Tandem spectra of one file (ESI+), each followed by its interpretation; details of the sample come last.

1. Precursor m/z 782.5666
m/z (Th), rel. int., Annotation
780.5726, 8.0, 
723.4724, 10.4, 
389.2932, 7.2, 
337.0908, 11.3, 
315.1560, 9.3, C12H28O7P+
253.0012, 7.6, 
184.0515, 100.0, 
146.9519, 7.5, 
124.9720, 7.9, 
119.0544, 8.3, 
Assignment: Tentative composition C44H81NO8P+. Retention 5.4 min.

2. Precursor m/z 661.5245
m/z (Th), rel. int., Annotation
551.3248, 17.3, 
496.2558, 11.6, 
495.2578, 21.8, 
353.0223, 9.9, 
213.0903, 11.4, C14H13O2+
194.9844, 13.5, 
185.0533, 10.4, 
184.0497, 100.0, 
162.0244, 18.0, 
104.0765, 16.1, 
Assignment: Tentative composition C36H74N2O6P+. This spectrum alone may not be enough to confirm it. Retention 6.3 min.

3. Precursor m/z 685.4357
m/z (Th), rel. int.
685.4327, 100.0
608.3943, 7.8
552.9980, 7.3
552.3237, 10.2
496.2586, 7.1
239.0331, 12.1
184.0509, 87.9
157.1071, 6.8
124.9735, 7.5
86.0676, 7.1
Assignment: Tentative composition C42H63NaO4P+. Another ion of the same compound would help confirm this. Retention 6.7 min.

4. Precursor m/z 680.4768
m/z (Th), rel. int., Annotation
664.4630, 21.6, C42H65O4P+•
663.4534, 33.8, C42H64O4P+ loss of NH3
608.3876, 40.4, 
607.3865, 83.9, C38H56O4P+ loss of C4H11N
552.3228, 22.1, C33H47NO4P+ loss of C9H20
551.3231, 100.0, 
496.2642, 26.6, 
495.2604, 65.5, 
439.1921, 25.6, 
184.0521, 16.2, 
Assignment: Tentative composition C42H67NO4P+. Retention 6.8 min.

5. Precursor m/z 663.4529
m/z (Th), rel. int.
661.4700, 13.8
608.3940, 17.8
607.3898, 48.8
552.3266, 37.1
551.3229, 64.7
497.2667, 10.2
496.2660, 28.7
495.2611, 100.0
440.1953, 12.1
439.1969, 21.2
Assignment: The ion is C42H64O4P+. A better scan would help confirm this. Some main peaks are unassigned, so the spectrum may be mixed. Retention 7.2 min.

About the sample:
Acquired on: maXis
Method: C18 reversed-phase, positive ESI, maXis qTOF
Run type: blank
Data set: Cross Sectional CF Sputum Samples
